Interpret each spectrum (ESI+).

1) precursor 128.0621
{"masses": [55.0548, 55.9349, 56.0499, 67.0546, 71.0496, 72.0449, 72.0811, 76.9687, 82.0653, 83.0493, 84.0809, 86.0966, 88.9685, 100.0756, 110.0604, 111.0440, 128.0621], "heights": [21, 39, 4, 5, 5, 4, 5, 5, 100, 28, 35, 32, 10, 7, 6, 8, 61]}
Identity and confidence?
Likely inorganic or metal-containing ion. A better scan would help confirm this. Confidence 0.77. tR 158 s.

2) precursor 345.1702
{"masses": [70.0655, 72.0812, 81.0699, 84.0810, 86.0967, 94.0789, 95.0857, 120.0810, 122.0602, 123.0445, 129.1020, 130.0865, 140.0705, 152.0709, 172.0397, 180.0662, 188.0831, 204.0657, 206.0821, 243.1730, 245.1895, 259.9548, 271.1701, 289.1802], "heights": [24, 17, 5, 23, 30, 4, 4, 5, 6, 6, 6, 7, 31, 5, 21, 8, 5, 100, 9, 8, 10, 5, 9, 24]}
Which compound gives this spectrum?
By mass alone: 152.0709 C8H10NO2+, 140.0705 C7H10NO2+, 130.0865 C6H12NO2+, 123.0445 C7H7O2+, 122.0602 C7H8NO+, 86.0967 C5H12N+, 84.0810 C5H10N+, 72.0812 C4H10N+, 70.0655 C4H8N+. Possible markers: 86.0967 (leucine or isoleucine immonium), 84.0810 (lysine or pipecolate immonium), 70.0655 (proline immonium). tR 158 s.

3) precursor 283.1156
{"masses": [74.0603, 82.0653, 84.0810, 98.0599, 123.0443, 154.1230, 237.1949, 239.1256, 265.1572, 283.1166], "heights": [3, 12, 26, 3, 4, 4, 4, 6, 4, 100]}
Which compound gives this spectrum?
Mass differences fit CO2 to 239.1256. By mass alone: 98.0599 C5H8NO+, 84.0810 C5H10N+, 82.0653 C5H8N+, 74.0603 C3H8NO+. Possible markers: 84.0810 (lysine or pipecolate immonium). tR 159 s.

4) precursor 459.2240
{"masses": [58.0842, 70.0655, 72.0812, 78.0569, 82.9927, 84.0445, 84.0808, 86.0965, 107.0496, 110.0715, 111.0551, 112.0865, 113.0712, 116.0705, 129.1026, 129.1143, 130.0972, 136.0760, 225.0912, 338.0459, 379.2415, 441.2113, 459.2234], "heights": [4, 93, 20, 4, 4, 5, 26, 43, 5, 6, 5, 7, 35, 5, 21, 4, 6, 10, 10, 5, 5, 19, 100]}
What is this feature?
Formula candidates: C23H31N4O6+ 0.75. Top candidate: [M+H]+ of C23H30N4O6. Under C23H31N4O6+: main product ions: 225.0912 C15H13O2+, 136.0760 C8H10NO+, 130.0972 C5H12N3O+, 129.1143 C5H13N4+, 129.1026 C6H13N2O+, 116.0705 C5H10NO2+, 113.0712 C5H9N2O+, 112.0865 C5H10N3+, 111.0551 C5H7N2O+, 110.0715 C5H8N3+, 107.0496 C7H7O+, 86.0965 C5H12N+, 84.0808 C5H10N+, 84.0445 C4H6NO+, 72.0812 C4H10N+, 70.0655 C4H8N+. tR 160 s.

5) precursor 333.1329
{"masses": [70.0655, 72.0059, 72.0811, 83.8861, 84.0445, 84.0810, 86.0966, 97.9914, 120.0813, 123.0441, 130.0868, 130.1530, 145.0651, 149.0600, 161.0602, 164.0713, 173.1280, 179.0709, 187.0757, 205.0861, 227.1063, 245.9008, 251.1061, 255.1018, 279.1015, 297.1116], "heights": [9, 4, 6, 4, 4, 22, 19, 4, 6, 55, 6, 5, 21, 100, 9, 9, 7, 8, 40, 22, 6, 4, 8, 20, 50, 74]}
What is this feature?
Mass differences fit 2 H2O to 297.1116, 3 H2O to 279.1015, C6H10O4 to 187.0757. By mass alone: 130.0868 C6H12NO2+, 123.0441 C7H7O2+, 120.0813 C8H10N+, 86.0966 C5H12N+, 84.0810 C5H10N+, 72.0811 C4H10N+, 70.0655 C4H8N+. Possible markers: 86.0966 (leucine or isoleucine immonium), 84.0810 (lysine or pipecolate immonium). tR 161 s.

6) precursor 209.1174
{"masses": [67.0546, 79.0546, 81.0703, 84.0811, 91.0542, 93.0699, 95.0496, 95.0852, 105.0702, 107.0492, 107.0856, 119.0857, 121.1012, 129.0695, 131.0857, 135.1168, 145.1012, 147.0806, 149.0606, 149.0964, 149.1323, 163.1118, 167.1073, 173.0962, 177.0556, 191.1069, 195.0492, 209.1173], "heights": [7, 15, 6, 5, 4, 20, 4, 5, 4, 5, 25, 7, 59, 7, 51, 42, 78, 15, 6, 100, 7, 64, 17, 4, 4, 63, 3, 51], "annotation": ["C5H7+ (loss of C7H10O3)", "C6H7+ (loss of C6H10O3)", "C6H9+ (loss of C6H8O3)", "", "C7H7+ (loss of C5H10O3)", "C7H9+ (loss of C5H8O3)", "", "C7H11+ (loss of C5H6O3)", "C8H9+ (loss of C4H8O3)", "C7H7O+ (loss of C5H10O2)", "C8H11+ (loss of C4H6O3)", "C9H11+ (loss of C3H6O3)", "C9H13+ (loss of C3H4O3)", "C10H9+ (loss of C2H8O3)", "C10H11+ (loss of C2H6O3)", "C10H15+ (loss of C2H2O3)", "C11H13+ (loss of CH2O2 + H2O)", "C10H11O+ (loss of C2H6O2)", "C9H9O2+ (loss of C3H8O)", "C10H13O+ (loss of C2H4O2)", "", "C11H15O+ (loss of CH2O2)", "C10H15O2+ (loss of C2H2O)", "C12H13O+ (loss of 2 H2O)", "", "C12H15O2+ (loss of H2O)", "", "C12H17O3+ precursor"]}
Identity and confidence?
Tentatively 12-hydroxyjasmonic acid, O=C(O)CC1CCC(=O)C1CC=CCCO or a related isomer (C12H18O4, [M+H-H2O]+). Confidence 0.63. tR 161 s.
Possible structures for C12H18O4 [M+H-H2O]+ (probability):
- 0.22 12-hydroxyjasmonic acid, O=C(O)CC1CCC(=O)C1CC=CCCO
- 0.06 4'-hydroxyjasmonic acid, CC(O)C=CCC1C(=O)CCC1CC(=O)O
- 0.72 other

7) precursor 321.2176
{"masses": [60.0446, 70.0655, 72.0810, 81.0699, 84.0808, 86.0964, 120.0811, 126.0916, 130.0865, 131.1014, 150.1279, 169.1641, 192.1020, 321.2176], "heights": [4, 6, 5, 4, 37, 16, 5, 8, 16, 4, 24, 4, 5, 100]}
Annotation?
Formula candidates: C18H29N2O3+ 0.76. Top candidate: [M+H]+ of C18H28N2O3. Under C18H29N2O3+: peaks explained: 192.1020 C11H14NO2+, 150.1279 C10H16N+, 130.0865 C6H12NO2+, 126.0916 C7H12NO+, 120.0811 C8H10N+, 86.0964 C5H12N+, 84.0808 C5H10N+, 81.0699 C6H9+, 72.0810 C4H10N+, 70.0655 C4H8N+, 60.0446 C2H6NO+. tR 162 s.

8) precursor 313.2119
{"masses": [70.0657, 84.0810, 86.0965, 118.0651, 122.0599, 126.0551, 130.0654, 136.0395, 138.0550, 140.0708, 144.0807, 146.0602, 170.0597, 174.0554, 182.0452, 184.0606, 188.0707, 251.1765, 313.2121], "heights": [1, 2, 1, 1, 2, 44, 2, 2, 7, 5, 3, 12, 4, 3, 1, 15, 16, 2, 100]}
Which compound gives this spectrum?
By mass alone: 140.0708 C7H10NO2+, 138.0550 C7H8NO2+, 126.0551 C6H8NO2+. tR 162 s.

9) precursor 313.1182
{"masses": [118.0654, 126.0551, 130.0652, 136.0394, 138.0552, 144.0811, 146.0601, 166.0497, 170.0603, 182.0450, 184.0605, 188.0707, 196.0608, 267.1133, 313.1182], "heights": [2, 100, 7, 6, 13, 6, 23, 3, 7, 3, 31, 35, 2, 3, 67], "annotation": ["", "C6H8NO2+ (loss of C11H9NO2)", "C9H8N+ (loss of C8H9NO4)", "C7H6NO2+ (loss of C10H11NO2)", "C7H8NO2+ (loss of C10H9NO2)", "C10H10N+ (loss of C7H7NO4)", "C9H8NO+ (loss of C8H9NO3)", "", "C11H8NO+ (loss of C6H9NO3)", "", "C8H10NO4+ (loss of C9H7N)", "C11H10NO2+ (loss of C6H7NO2)", "", "", "C17H17N2O4+ precursor"]}
What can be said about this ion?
Tentatively Calipyridone C, Cc1cc(O)cc(=O)n1C(Cc1c[nH]c2ccccc12)C(=O)O (C17H16N2O4, [M+H]+). Confidence 0.52. tR 163 s.
Possible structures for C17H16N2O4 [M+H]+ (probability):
- 0.52 Calipyridone C, Cc1cc(O)cc(=O)n1C(Cc1c[nH]c2ccccc12)C(=O)O
- 0.48 other

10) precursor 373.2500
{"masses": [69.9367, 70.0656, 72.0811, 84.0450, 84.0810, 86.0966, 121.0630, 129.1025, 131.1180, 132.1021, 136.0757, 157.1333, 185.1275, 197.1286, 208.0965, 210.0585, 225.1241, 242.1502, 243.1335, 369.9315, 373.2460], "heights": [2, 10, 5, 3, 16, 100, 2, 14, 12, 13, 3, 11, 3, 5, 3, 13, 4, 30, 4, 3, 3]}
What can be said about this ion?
By mass alone: 132.1021 C6H14NO2+, 131.1180 C6H15N2O+, 129.1025 C6H13N2O+, 86.0966 C5H12N+, 84.0810 C5H10N+, 70.0656 C4H8N+. Possible markers: 86.0966 (leucine or isoleucine immonium), 84.0810 (lysine or pipecolate immonium). tR 163 s.

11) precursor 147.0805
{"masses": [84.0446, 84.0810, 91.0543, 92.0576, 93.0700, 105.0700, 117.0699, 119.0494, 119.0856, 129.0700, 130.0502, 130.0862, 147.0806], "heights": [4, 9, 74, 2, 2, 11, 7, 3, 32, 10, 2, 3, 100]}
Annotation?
Mass differences fit H2O to 129.0700, CO to 119.0856, C2H2O to 105.0700. By mass alone: 129.0700 C10H9+, 119.0856 C9H11+, 117.0699 C9H9+, 105.0700 C8H9+, 91.0543 C7H7+, 84.0810 C5H10N+. Possible markers: 91.0543 (benzyl or tropylium). tR 165 s.

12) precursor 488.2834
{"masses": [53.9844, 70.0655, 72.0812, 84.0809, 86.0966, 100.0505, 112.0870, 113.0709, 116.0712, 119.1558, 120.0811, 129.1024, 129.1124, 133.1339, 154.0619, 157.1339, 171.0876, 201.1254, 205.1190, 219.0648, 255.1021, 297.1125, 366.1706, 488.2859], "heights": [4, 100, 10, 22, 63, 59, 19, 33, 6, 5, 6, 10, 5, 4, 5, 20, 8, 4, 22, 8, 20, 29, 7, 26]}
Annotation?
By mass alone: 171.0876 C6H11N4O2+, 157.1339 C8H17N2O+, 129.1024 C6H13N2O+, 120.0811 C8H10N+, 116.0712 C5H10NO2+, 113.0709 C5H9N2O+, 112.0870 C5H10N3+, 100.0505 C3H6N3O+, 86.0966 C5H12N+, 84.0809 C5H10N+, 72.0812 C4H10N+, 70.0655 C4H8N+. Possible markers: 86.0966 (leucine or isoleucine immonium), 84.0809 (lysine or pipecolate immonium), 70.0655 (proline immonium). tR 167 s.

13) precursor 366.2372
{"masses": [70.0655, 72.0811, 76.0492, 84.0810, 86.0961, 104.0523, 110.0716, 120.0810, 129.1023, 134.0274, 140.0687, 154.0841, 156.0773, 164.0691, 187.8198, 200.1468, 221.1639, 253.1524, 348.2203, 366.2366], "heights": [11, 9, 2, 10, 7, 2, 4, 3, 3, 2, 2, 12, 2, 4, 2, 2, 3, 33, 3, 100], "annotation": ["C4H8N+", "C4H10N+", "", "C5H10N+", "C5H12N+", "", "C5H8N3+", "C8H10N+", "C6H13N2O+", "", "C5H11NNaO2+", "C6H13NNaO2+", "C6H10N3O2+", "C7H11NNaO2+", "", "", "", "C11H22N2NaO3+ (loss of C6H11NO)", "", "C17H33N3NaO4+ precursor"]}
Annotation?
Ion formula probably C17H33N3NaO4+. Confidence 0.66. tR 168 s.

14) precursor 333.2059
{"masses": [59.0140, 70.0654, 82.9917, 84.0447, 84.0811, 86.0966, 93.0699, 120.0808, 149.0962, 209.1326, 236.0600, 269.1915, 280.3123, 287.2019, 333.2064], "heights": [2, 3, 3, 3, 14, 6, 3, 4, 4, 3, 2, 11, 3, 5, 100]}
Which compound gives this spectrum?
Mass differences fit CH2O2 to 287.2019, CH2O2 + H2O to 269.1915. By mass alone: 149.0962 C10H13O+, 120.0808 C8H10N+, 93.0699 C7H9+, 86.0966 C5H12N+, 84.0811 C5H10N+, 84.0447 C4H6NO+, 70.0654 C4H8N+. Possible markers: 120.0808 (phenylalanine immonium), 86.0966 (leucine or isoleucine immonium), 84.0811 (lysine or pipecolate immonium). tR 168 s.

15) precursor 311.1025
{"masses": [65.0086, 70.0656, 81.0703, 84.0443, 84.0809, 86.0966, 109.0763, 120.0802, 126.1026, 152.0569, 217.8775, 225.1091, 231.0912, 247.0875, 249.1017, 250.1082, 265.0974, 275.0819, 292.2018, 293.0917, 311.1021], "heights": [2, 4, 3, 2, 9, 3, 10, 3, 4, 4, 2, 4, 3, 4, 10, 3, 4, 3, 13, 5, 100], "annotation": ["", "C4H8N+", "C6H9+", "C4H6NO+", "", "", "C6H9N2+", "C8H10N+ (loss of C9H5NO4)", "", "", "", "", "C16H11N2+ (loss of CH4O4)", "C16H11N2O+ (loss of CH2O2 + H2O)", "C16H13N2O+ (loss of CH2O3)", "", "C16H13N2O2+ (loss of CH2O2)", "C17H11N2O2+ (loss of 2 H2O)", "", "C17H13N2O3+ (loss of H2O)", "C17H15N2O4+ precursor"]}
Best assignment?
Ion formula probably C17H15N2O4+. A better scan would help confirm this. Confidence 0.72. tR 168 s.

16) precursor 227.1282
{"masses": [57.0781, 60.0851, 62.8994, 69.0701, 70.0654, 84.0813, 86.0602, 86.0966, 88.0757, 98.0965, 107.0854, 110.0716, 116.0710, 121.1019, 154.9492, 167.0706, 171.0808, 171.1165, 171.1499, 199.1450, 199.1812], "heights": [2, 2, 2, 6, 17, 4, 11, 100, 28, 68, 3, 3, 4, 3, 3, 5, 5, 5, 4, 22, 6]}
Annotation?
By mass alone: 171.1165 C13H15+, 98.0965 C6H12N+, 88.0757 C4H10NO+, 86.0966 C5H12N+, 70.0654 C4H8N+, 69.0701 C5H9+. Possible markers: 86.0966 (leucine or isoleucine immonium), 70.0654 (proline immonium). tR 169 s.

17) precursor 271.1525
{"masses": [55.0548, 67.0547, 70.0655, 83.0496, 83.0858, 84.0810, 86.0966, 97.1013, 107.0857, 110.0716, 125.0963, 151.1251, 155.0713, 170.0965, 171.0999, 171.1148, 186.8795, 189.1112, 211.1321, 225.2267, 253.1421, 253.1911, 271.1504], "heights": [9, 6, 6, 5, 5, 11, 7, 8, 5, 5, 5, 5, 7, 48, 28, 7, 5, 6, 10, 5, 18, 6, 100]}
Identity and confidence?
Mass differences fit H2O to 253.1421, C2H4O2 to 211.1321. Formula candidates: C8H24N4O4P+ 0.70. Top candidate: [M+H]+ of C8H23N4O4P. Under C8H24N4O4P+: assigned ions: 253.1421 C8H22N4O3P+, 110.0716 C5H8N3+, 86.0966 C5H12N+, 84.0810 C5H10N+, 83.0858 C6H11+, 83.0496 C5H7O+, 70.0655 C4H8N+, 67.0547 C5H7+, 55.0548 C4H7+. tR 169 s.

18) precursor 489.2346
{"masses": [70.0655, 72.0811, 84.0809, 86.0966, 107.0492, 110.8865, 112.0872, 113.0714, 114.1028, 120.0817, 129.1023, 129.1134, 130.0980, 131.1296, 177.0550, 219.0658, 255.1023, 295.0972, 297.1102, 303.8162, 341.1008, 409.1774, 471.2260, 489.2350], "heights": [69, 26, 12, 21, 5, 3, 6, 24, 17, 3, 5, 4, 4, 7, 4, 12, 19, 6, 14, 3, 5, 5, 7, 100], "annotation": ["C4H8N+", "C4H10N+", "C5H10N+", "C5H12N+", "C7H7O+", "", "C5H10N3+", "C5H9N2O+", "C5H12N3+", "C8H10N+", "C6H13N2O+", "C5H13N4+", "C5H12N3O+", "C5H15N4+", "C10H9O3+", "", "C16H15O3+", "C18H15O4+ (loss of C6H18N4O3)", "C16H15N3O3+•", "", "", "C23H25N2O5+ (loss of CH8N2O2)", "C24H31N4O6+ (loss of H2O)", "C24H33N4O7+ precursor"]}
Which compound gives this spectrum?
C24H33N4O7+; most likely C24H32N4O7 as [M+H]+. No structure assigned. A better scan would help confirm this. Confidence 0.78. tR 169 s.

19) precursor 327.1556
{"masses": [70.0656, 81.0700, 84.0811, 86.0965, 116.8520, 159.8754, 178.1225, 222.1131, 224.1288, 249.1231, 250.1078, 264.1225, 267.1320, 274.1068, 281.1537, 291.1325, 292.1183, 309.1201], "heights": [7, 4, 18, 9, 4, 4, 19, 31, 21, 24, 74, 32, 14, 21, 28, 5, 100, 5], "annotation": ["C4H8N+", "", "C5H10N+", "C5H12N+", "", "", "C11H16NO+ (loss of C4H7NO5)", "C12H16NO3+ (loss of C3H7NO3)", "C12H18NO3+ (loss of C3H5NO3)", "C13H17N2O3+ (loss of C2H6O3)", "C13H16NO4+ (loss of C2H7NO2)", "C14H18NO4+ (loss of CH5NO2)", "", "C15H16NO4+ (loss of 2 H2O + NH3)", "", "", "C15H18NO5+ (loss of H2O + NH3)", ""]}
Identity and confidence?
Ion formula probably C15H23N2O6+. Confidence 0.52. tR 170 s.

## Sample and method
Source: Mus musculus
Instrument: Q Exactive
Study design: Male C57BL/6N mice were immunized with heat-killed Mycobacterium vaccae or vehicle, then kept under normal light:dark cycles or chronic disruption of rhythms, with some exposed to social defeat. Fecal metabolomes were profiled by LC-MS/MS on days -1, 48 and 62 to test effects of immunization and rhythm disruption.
Sample: treatment: heat-killed Mycobacterium vaccae immunization (vs vehicle); strain: C57BL/6N; method: C18 reverse phase, positive mode, Q Exactive; latitude and longitude as deposited: 40.10 N, 107.25 W; time: day -1; social defeat: SD; setting: normal light:dark cycle; material: feces
Project: ONR Primary - Stool
